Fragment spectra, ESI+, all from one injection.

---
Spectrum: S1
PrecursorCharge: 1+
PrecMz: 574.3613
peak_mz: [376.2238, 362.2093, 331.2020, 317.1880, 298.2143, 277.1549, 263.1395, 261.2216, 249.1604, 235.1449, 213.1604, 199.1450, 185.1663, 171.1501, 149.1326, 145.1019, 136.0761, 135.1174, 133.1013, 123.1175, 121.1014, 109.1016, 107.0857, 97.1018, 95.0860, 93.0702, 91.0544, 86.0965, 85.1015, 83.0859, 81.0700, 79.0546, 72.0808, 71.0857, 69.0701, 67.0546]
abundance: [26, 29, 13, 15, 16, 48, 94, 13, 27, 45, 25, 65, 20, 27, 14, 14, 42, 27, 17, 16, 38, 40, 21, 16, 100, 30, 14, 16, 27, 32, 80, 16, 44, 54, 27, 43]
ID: Likely formula C30H47N5O6 ([M+H]+, ion C30H48N5O6+). This spectrum alone may not be enough to confirm it. Confidence 0.70. It comes off at 5.3 min. Energy setting: 30.
Annotated peaks: 67.0546 = C5H7+ | 69.0701 = C5H9+ | 71.0857 = C5H11+ | 72.0808 = C4H10N+ | 79.0546 = C6H7+ | 81.0700 = C6H9+ | 83.0859 = C6H11+ | 85.1015 = C6H13+ | 86.0965 = C5H12N+ | 91.0544 = C7H7+ | 93.0702 = C7H9+ | 95.0860 = C7H11+ | 97.1018 = C7H13+ | 107.0857 = C8H11+ | 109.1016 = C8H13+ | 121.1014 = C9H13+ | 123.1175 = C9H15+ | 133.1013 = C10H13+ | 135.1174 = C10H15+ | 136.0761 = C8H10NO+ | 145.1019 = C11H13+ | 149.1326 = C11H17+ | 171.1501 = C9H19N2O+ | 185.1663 = C10H21N2O+ | 199.1450 = C10H19N2O2+ | 213.1604 = C11H21N2O2+ | 235.1449 = C13H19N2O2+ | 249.1604 = C14H21N2O2+ | 261.2216 = C18H29O+ | 263.1395 = C14H19N2O3+ | 277.1549 = C15H21N2O3+ | 331.2020 = C19H27N2O3+ | 362.2093 = C19H28N3O4+ | 376.2238 = C20H30N3O4+

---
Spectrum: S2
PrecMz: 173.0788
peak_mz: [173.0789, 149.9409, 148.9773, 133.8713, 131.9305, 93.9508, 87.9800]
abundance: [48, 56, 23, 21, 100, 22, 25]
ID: Likely inorganic or metal-containing ion. A better scan would help confirm this. Confidence 0.78. The spectrum may be mixed. It comes off at 5.3 min. Energy setting: 30.

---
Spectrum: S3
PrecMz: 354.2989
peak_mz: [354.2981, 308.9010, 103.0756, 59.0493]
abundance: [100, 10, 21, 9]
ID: Likely formula C19H41NO3 ([M+Na]+, ion C19H41NNaO3+). Another ion of the same compound would help confirm this. Confidence 0.78. It comes off at 5.4 min. Energy setting: 30.
Annotated peaks: 59.0493 = C3H7O+ | 103.0756 = C5H11O2+ | 354.2981 = precursor

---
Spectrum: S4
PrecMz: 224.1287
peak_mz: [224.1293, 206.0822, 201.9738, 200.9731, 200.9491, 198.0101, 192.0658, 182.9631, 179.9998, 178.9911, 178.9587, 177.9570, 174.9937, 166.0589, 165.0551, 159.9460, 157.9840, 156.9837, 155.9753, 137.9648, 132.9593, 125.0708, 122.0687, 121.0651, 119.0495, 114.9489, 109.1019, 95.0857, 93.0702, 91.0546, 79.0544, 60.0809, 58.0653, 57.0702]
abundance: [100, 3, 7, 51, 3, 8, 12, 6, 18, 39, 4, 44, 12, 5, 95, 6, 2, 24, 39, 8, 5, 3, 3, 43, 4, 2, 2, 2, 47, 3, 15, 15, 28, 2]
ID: Best ion formula, uncertain: C12H18NO3+. Confidence 0.76. The spectrum may be mixed. It comes off at 5.2 min. Energy setting: 30.
Annotated peaks: 58.0653 = C3H8N+ | 60.0809 = C3H10N+ | 79.0544 = C6H7+ | 93.0702 = C7H9+ | 119.0495 = C8H7O+ | 121.0651 = C8H9O+ | 165.0551 = C9H9O3+ | 224.1293 = precursor

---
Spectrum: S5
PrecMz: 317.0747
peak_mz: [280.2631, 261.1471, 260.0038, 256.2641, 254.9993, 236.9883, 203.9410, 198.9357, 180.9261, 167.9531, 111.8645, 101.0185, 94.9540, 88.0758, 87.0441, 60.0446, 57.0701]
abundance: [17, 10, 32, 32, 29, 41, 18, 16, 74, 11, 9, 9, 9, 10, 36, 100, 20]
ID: By mass alone: 88.0758 C4H10NO+, 87.0441 C4H7O2+, 60.0446 C2H6NO+, 57.0701 C4H9+. The spectrum may be mixed. It comes off at 5.4 min. Energy setting: 30.

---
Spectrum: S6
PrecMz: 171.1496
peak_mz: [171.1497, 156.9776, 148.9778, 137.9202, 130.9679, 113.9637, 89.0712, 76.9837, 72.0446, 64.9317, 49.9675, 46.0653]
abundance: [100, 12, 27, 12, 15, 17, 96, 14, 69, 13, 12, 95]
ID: Likely formula C9H18N2O ([M+H]+, ion C9H19N2O+). A better scan would help confirm this. Confidence 0.84. It comes off at 5.3 min. Energy setting: 30.
Structure candidates for C9H18N2O [M+H]+, most likely first: 1-Cyclohexyl-3-ethylurea, CCNC(=O)NC1CCCCC1: 0.14 | 3-Cyclohexyl-1,1-dimethylurea, CN(C)C(=O)NC1CCCCC1: 0.04 | not listed: 0.82
Annotated peaks: 46.0653 = C2H8N+ | 72.0446 = C3H6NO+ | 89.0712 = C3H9N2O+ | 171.1497 = precursor

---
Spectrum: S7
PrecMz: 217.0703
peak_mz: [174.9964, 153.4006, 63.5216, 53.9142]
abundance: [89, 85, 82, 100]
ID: Ion formula C8H10N4NaO2+; adduct and structure open. Another ion of the same compound would help confirm this. It comes off at 5.2 min. Energy setting: 30.

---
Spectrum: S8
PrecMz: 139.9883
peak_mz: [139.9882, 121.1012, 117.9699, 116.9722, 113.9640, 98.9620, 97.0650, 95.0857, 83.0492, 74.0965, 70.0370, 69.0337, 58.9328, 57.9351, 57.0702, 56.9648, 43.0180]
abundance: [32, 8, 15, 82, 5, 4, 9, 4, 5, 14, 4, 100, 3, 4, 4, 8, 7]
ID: Likely inorganic or metal-containing ion. A better scan would help confirm this. Confidence 0.78. The spectrum may be mixed. It comes off at 5.2 min. Energy setting: 30.

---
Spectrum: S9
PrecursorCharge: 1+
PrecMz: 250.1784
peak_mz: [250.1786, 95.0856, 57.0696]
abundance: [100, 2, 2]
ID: Likely formula C13H25NO2 ([M+Na]+, ion C13H25NNaO2+). Another ion of the same compound would help confirm this. Confidence 0.80. It comes off at 5.3 min. Energy setting: 30.
Annotated peaks: 57.0696 = C4H9+ | 95.0856 = C7H11+ | 250.1786 = precursor

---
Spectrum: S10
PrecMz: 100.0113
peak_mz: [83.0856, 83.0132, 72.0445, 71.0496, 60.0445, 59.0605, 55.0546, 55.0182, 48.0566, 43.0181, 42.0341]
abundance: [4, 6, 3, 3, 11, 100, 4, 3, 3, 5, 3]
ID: No confident match or formula. It comes off at 5.3 min. Energy setting: 30.

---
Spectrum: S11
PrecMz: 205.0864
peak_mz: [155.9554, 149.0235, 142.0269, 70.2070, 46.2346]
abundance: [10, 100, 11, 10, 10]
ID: Ion formula C12H13O3+; adduct and structure open. Confidence 0.95. It comes off at 5.3 min. Energy setting: 30.
Structure candidates for C12H14O4 [M+H-H2O]+, most likely first: Monobutyl phthalate, CCCCOC(=O)c1ccccc1C(=O)O: 0.11 | not listed: 0.89
Annotated peaks: 149.0235 = C8H5O3+

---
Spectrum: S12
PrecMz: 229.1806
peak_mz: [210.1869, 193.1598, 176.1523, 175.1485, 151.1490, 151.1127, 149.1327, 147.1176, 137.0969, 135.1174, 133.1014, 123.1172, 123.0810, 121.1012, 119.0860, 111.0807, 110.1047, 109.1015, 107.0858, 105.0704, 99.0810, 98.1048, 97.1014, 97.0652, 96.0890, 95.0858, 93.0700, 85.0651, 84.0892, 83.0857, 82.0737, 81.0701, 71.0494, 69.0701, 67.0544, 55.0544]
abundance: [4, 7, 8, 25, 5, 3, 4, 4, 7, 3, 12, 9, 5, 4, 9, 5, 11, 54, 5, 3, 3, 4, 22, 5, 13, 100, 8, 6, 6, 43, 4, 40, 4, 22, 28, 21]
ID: Likely formula C13H24O3 ([M+H]+, ion C13H25O3+). Confidence 0.86. The spectrum may be mixed. It comes off at 5.4 min. Energy setting: 30.
Structure candidates for C13H24O3 [M+H]+, most likely first: 12-keto tridecanoic acid, CC(=O)CCCCCCCCCCC(=O)O: 0.15 | not listed: 0.85
Annotated peaks: 55.0544 = C4H7+ | 67.0544 = C5H7+ | 69.0701 = C5H9+ | 71.0494 = C4H7O+ | 81.0701 = C6H9+ | 83.0857 = C6H11+ | 85.0651 = C5H9O+ | 93.0700 = C7H9+ | 95.0858 = C7H11+ | 97.0652 = C6H9O+ | 97.1014 = C7H13+ | 107.0858 = C8H11+ | 109.1015 = C8H13+ | 111.0807 = C7H11O+ | 119.0860 = C9H11+ | 121.1012 = C9H13+ | 123.0810 = C8H11O+ | 123.1172 = C9H15+ | 133.1014 = C10H13+ | 147.1176 = C11H15+ | 149.1327 = C11H17+ | 151.1490 = C11H19+ | 175.1485 = C13H19+ | 193.1598 = C13H21O+

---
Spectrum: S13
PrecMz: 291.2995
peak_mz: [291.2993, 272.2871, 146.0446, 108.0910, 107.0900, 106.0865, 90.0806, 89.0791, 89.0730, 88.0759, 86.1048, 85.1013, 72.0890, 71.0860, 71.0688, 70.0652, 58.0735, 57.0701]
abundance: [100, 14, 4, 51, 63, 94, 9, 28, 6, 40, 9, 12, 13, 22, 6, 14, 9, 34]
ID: By mass alone: 106.0865 C4H12NO2+, 88.0759 C4H10NO+, 85.1013 C6H13+, 71.0860 C5H11+, 70.0652 C4H8N+, 57.0701 C4H9+. Often a marker: 70.0652 (proline immonium); isomers are possible. It comes off at 5.3 min. Energy setting: 30.

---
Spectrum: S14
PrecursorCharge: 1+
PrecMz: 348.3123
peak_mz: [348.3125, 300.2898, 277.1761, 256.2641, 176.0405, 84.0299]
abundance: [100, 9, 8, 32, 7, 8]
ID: Ion formula C19H42NO4+; adduct and structure open. A better scan would help confirm this. Confidence 0.96. It comes off at 5.4 min. Energy setting: 30.
Annotated peaks: 256.2641 = C16H34NO+ | 300.2898 = C18H38NO2+ | 348.3125 = precursor

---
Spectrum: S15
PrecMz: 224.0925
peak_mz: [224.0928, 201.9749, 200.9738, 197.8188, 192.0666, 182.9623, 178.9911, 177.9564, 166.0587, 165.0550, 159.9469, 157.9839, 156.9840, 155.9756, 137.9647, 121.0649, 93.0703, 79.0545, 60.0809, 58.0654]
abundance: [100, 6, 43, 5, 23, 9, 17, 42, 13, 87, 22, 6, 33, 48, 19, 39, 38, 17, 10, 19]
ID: Best ion formula, uncertain: C11H14NO4+. The spectrum may be mixed. It comes off at 5.2 min. Energy setting: 30.

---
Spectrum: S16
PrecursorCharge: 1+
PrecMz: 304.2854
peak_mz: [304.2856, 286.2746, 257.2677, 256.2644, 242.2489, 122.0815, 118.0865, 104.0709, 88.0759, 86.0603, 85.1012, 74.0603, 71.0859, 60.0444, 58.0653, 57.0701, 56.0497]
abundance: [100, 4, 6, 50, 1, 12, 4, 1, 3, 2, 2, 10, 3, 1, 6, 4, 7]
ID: [M+H]+ of C17H37NO3; a weak lead is N,N-bis(2-hydroxyethyl)tridecan-1-amine oxide, CCCCCCCCCCCCC[N+]([O-])(CCO)CCO or something close to it. Likely class: Organonitrogen compounds. Confidence 0.55. It comes off at 5.4 min. Energy setting: 30.
Structure candidates for C17H37NO3 [M+H]+, most likely first: N,N-bis(2-hydroxyethyl)tridecan-1-amine oxide, CCCCCCCCCCCCC[N+]([O-])(CCO)CCO: 0.55 | not listed: 0.45
Annotated peaks: 56.0497 = C3H6N+ | 57.0701 = C4H9+ | 58.0653 = C3H8N+ | 71.0859 = C5H11+ | 74.0603 = C3H8NO+ | 88.0759 = C4H10NO+ | 118.0865 = C5H12NO2+ | 122.0815 = C4H12NO3+ | 256.2644 = C16H34NO+ | 286.2746 = C17H36NO2+ | 304.2856 = precursor

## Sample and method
Instrument: Thermo Orbitrap Exploris 120
Sample: treatment: thermophilic isolate inoculated, 55 C for 48 hours; method: positive ion mode; group: thermophile; strain: isolate DR1; material: sterilized milk culture; chromatography: Reversed phase; ACQUITY UPLC HSS T3 (150 x 2.1mm,1.8um)
Title: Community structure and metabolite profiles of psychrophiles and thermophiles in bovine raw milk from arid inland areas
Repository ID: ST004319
